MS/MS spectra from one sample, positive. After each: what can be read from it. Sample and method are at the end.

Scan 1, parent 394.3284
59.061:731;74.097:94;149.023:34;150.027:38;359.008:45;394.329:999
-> Composition C22H45NNaO3+; not identified further. Another ion of the same compound would help confirm this. Elutes at 80 s.

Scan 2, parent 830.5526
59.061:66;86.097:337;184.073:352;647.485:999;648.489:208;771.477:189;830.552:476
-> Likely the lipid PC 34:1;O3 (C42H82NO11P, [M+Na]+). Elutes at 184 s.
Annotated peaks: 86.097 C5H12N+ | 771.477 C39H73NaO11P+ loss of C3H9N | 830.552 C42H82NNaO11P+ (precursor)

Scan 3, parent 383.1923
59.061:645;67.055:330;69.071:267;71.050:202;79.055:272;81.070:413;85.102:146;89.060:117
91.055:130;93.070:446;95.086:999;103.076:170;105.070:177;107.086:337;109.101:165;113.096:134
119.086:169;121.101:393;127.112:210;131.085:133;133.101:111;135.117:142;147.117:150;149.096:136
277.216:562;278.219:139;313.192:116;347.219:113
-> Precursor loses HCl to 347.219. Small ions: 147.117 C11H15+, 135.117 C10H15+, 133.101 C10H13+, 131.085 C10H11+, 121.101 C9H13+, 119.086 C9H11+, 109.101 C8H13+, 107.086 C8H11+, 105.070 C8H9+, 95.086 C7H11+, 93.070 C7H9+, 91.055 C7H7+, 89.060 C4H9O2+, 85.102 C6H13+, 81.070 C6H9+, 79.055 C6H7+, 71.050 C4H7O+, 69.071 C5H9+, 67.055 C5H7+, 59.061 C2H7N2+. Candidate ion formulas, none certain: C17H27N4O6+ 0.08. Elutes at 98 s.

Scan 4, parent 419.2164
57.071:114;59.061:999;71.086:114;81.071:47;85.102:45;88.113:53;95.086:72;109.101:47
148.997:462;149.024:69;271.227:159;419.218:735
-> Tentative composition C18H37NaO7P+. Elutes at 90 s.

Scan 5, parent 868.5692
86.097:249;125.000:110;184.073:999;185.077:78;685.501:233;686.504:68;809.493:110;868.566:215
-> Tentative composition C45H84NNaO11P+. Another ion of the same compound would help confirm this. Elutes at 205 s.
Annotated peaks: 86.097 C5H12N+ | 809.493 C42H75NaO11P+ loss of C3H9N | 868.566 C45H84NNaO11P+ (precursor)

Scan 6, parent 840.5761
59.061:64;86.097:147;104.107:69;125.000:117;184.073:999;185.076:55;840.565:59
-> Small ions: 104.107 C5H14NO+, 86.097 C5H12N+, 59.061 C2H7N2+. Elutes at 170 s.

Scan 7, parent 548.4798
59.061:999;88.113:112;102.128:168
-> Small ions: 102.128 C6H16N+, 88.113 C5H14N+, 59.061 C2H7N2+. Elutes at 242 s.

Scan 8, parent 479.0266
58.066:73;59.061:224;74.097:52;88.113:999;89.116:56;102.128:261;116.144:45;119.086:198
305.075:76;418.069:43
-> Small ions: 119.086 C9H11+, 102.128 C6H16N+, 88.113 C5H14N+, 74.097 C4H12N+, 59.061 C2H7N2+, 58.066 C3H8N+. Elutes at 44 s.

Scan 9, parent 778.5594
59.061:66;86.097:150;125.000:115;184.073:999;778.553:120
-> Tentatively the lipid PC 33:1;O2 (C41H80NO10P, [M+H]+). Elutes at 199 s.
Annotated peaks: 86.097 C5H12N+ | 125.000 C2H6O4P+ | 778.553 C41H81NO10P+ (precursor)

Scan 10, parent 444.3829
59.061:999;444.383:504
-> Tentative composition C29H50NO2+. Another ion of the same compound would help confirm this. Much of the strong signal is not assigned to this ion. Elutes at 148 s.

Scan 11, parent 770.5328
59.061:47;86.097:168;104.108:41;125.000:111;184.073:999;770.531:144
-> Tentatively the lipid PC 34:4;O (C42H76NO9P, [M+H]+). Elutes at 236 s.
Annotated peaks: 86.097 C5H12N+ | 104.108 C5H14NO+ | 125.000 C2H6O4P+ | 770.531 C42H77NO9P+ (precursor)

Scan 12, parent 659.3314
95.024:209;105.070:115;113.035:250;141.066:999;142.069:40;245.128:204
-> Small ions: 141.066 C6H9N2O2+, 113.035 C4H5N2O2+, 105.070 C8H9+, 95.024 C4H3N2O+. Elutes at 51 s.

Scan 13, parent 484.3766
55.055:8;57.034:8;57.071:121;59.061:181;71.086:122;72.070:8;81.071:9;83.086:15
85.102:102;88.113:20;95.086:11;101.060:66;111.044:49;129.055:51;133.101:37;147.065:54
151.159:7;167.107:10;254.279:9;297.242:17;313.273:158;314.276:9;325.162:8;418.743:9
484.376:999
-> Small ions: 133.101 C10H13+, 95.086 C7H11+, 88.113 C5H14N+, 85.102 C6H13+, 83.086 C6H11+, 81.071 C6H9+, 71.086 C5H11+, 59.061 C2H7N2+, 57.071 C4H9+. Elutes at 150 s.

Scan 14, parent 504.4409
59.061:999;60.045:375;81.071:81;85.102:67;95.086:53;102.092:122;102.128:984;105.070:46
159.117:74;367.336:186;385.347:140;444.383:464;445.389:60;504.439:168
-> Small ions: 159.117 C12H15+, 102.128 C6H16N+, 95.086 C7H11+, 85.102 C6H13+, 81.071 C6H9+, 60.045 C2H6NO+, 59.061 C2H7N2+. Elutes at 197 s.

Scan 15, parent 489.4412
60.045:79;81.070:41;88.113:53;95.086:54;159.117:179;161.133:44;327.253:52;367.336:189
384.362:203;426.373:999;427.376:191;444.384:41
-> Small ions: 159.117 C12H15+, 95.086 C7H11+, 88.113 C5H14N+, 60.045 C2H6NO+. Candidate ion formulas, none certain: C31H57N2O2+ 0.43. Elutes at 227 s.

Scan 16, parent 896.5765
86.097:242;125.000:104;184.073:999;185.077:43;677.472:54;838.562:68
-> Likely the lipid PC 44:11;O (C52H82NO9P, [M+H]+). Elutes at 206 s.
Annotated peaks: 86.097 C5H12N+ | 125.000 C2H6O4P+

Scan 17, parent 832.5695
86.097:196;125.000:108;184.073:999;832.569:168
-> Tentative composition C44H83NO11P+. Class: Glycerophospholipids. Elutes at 160 s.
Annotated peaks: 86.097 C5H12N+ | 125.000 C2H6O4P+ | 832.569 C44H83NO11P+ (precursor)

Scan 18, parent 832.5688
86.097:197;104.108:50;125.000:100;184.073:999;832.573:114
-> Tentative composition C44H83NO11P+. Class: Glycerophospholipids. Elutes at 196 s.
Annotated peaks: 86.097 C5H12N+ | 104.108 C5H14NO+ | 125.000 C2H6O4P+ | 832.573 C44H83NO11P+ (precursor)

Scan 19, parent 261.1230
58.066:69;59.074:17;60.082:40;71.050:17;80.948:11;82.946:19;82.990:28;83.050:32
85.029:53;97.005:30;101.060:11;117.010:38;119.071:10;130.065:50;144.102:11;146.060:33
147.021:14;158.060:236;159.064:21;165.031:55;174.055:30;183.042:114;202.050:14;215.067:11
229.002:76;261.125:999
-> Tentative composition C14H17N2O3+. A better scan would help confirm this. Elutes at 41 s.
Annotated peaks: 58.066 C3H8N+ | 60.082 C3H10N+ | 71.050 C4H7O+ | 83.050 C5H7O+ | 85.029 C4H5O2+ | 101.060 C5H9O2+ | 119.071 C5H11O3+ | 130.065 C9H8N+ | 146.060 C9H8NO+ | 158.060 C10H8NO+ | 174.055 C10H8NO2+ loss of C4H9NO | 202.050 C11H8NO3+ loss of C3H9N | 261.125 C14H17N2O3+ (precursor)

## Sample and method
Source: Homo sapiens
Preparation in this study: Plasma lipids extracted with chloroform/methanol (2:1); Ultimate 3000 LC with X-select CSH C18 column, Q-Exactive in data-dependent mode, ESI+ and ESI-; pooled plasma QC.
Extract: chloroform/methanol (2:1)
Material: plasma
Title: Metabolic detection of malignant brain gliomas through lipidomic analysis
